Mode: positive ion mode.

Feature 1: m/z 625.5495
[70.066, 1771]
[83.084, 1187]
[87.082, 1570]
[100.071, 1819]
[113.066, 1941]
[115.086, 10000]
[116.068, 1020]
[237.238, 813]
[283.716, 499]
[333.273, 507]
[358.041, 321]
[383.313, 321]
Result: Likely formula C37H72N2O5 ([M+H]+, ion C37H73N2O5+). Likely class: Carboxylic acids and derivatives. A better scan would help confirm this. (p = 0.93). Elutes at 28.0 min.
Assigned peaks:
m/z 70.066 C4H8N+
m/z 83.084 C6H11+
m/z 115.086 C5H11N2O+
m/z 333.273 C17H37N2O4+
Possible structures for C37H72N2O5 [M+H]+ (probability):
Ornithine-containing lipid, CC(C)CCCCCCCCCCCC(=O)OC(CCCCCCCCCCCC(C)C)CC(=O)NC(CCCN)C(=O)O 12%
5-amino-2-(9-decanoyloxydocosanoylamino)pentanoic acid, CCCCCCCCCCCCCC(CCCCCCCC(=O)NC(CCCN)C(=O)O)OC(=O)CCCCCCCCC 3%
CCCCCCCCCCCCCCCC(=O)OC(CCCCCCCC)CCCCCCC(=O)NC(CCCN)C(=O)O 3%
something else 82%

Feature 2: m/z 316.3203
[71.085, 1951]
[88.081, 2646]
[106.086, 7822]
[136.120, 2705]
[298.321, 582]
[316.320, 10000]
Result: Likely formula C19H41NO2 ([M+H]+, ion C19H42NO2+). A better scan would help confirm this. (p = 0.80). Elutes at 28.1 min.
Assigned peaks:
m/z 71.085 C5H11+
m/z 106.086 C4H12NO2+
m/z 316.320 precursor
Possible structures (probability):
2-[2-hydroxyethyl(pentadecyl)amino]ethanol, CCCCCCCCCCCCCCCN(CCO)CCO as [M+H]+ 19%
FA 19:0, CCCCCCCCCCCCCCCCCCC(=O)O as [M+NH4]+ 4%
Methyl stearate, CCCCCCCCCCCCCCCCCC(=O)OC as [M+NH4]+ 4%
something else 73%

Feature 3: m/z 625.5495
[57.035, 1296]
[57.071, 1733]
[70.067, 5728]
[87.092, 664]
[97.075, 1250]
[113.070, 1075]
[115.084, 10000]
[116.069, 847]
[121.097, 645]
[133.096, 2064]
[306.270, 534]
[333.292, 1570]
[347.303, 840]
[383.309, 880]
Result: Ion formula probably C37H73N2O5+. A better scan would help confirm this. Elutes at 28.2 min.

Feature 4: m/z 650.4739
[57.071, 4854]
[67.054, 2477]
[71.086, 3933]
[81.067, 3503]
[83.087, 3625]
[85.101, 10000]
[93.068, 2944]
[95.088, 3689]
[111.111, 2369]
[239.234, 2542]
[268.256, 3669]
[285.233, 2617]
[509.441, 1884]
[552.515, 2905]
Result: Ion formula probably C34H69NO8P+. (p = 0.76). Elutes at 28.0 min.
Assigned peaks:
m/z 57.071 C4H9+
m/z 67.054 C5H7+
m/z 71.086 C5H11+
m/z 83.087 C6H11+
m/z 85.101 C6H13+
m/z 93.068 C7H9+
m/z 239.234 C16H31O+

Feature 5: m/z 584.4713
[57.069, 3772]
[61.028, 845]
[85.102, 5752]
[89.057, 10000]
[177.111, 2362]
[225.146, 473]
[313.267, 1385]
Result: Ion formula C30H66NO9+; adduct and structure open. (p = 1.00). Elutes at 28.2 min.
Assigned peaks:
m/z 57.069 C4H9+
m/z 61.028 C2H5O2+
m/z 85.102 C6H13+
m/z 177.111 C8H17O4+
m/z 225.146 C13H21O3+

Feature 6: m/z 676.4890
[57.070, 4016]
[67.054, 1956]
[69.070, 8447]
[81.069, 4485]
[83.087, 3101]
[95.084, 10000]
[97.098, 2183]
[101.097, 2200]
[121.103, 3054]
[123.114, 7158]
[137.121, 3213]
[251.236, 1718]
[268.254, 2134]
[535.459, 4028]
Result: Ion formula probably C36H71NO8P+. (p = 0.74). Elutes at 28.0 min.
Assigned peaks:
m/z 57.070 C4H9+
m/z 67.054 C5H7+
m/z 69.070 C5H9+
m/z 81.069 C6H9+
m/z 83.087 C6H11+
m/z 95.084 C7H11+
m/z 101.097 C6H13O+
m/z 251.236 C17H31O+

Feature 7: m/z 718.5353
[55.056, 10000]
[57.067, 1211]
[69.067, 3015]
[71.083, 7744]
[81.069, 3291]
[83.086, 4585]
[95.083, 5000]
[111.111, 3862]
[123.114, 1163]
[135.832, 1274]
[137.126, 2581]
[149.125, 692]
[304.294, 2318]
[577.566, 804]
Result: Ion formula probably C39H77NO8P+. Much of the strong signal is not assigned to this ion. Elutes at 28.1 min.

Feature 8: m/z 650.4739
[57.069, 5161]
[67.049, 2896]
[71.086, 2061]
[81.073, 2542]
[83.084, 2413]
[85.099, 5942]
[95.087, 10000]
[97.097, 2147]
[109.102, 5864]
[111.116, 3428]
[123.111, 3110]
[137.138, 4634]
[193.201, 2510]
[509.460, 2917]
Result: Ion formula C34H69NO8P+; adduct and structure open. A better scan would help confirm this. Much of the strong signal is not assigned to this ion. Elutes at 28.2 min.

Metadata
Source: Streptomyces sp.
Instrument: 6530A Q-TOF LC/MS
Study design: Extracts of environmental Streptomyces and Nocardia actinobacterial isolates from Mexico were profiled by LC-MS/MS for natural products discovery. The design is a survey of isolates without treatment groups.
Sample: latitude and longitude as deposited: 26.59 N, 102.03 W
Project: Mexican Actinobacterial Isolates
Repository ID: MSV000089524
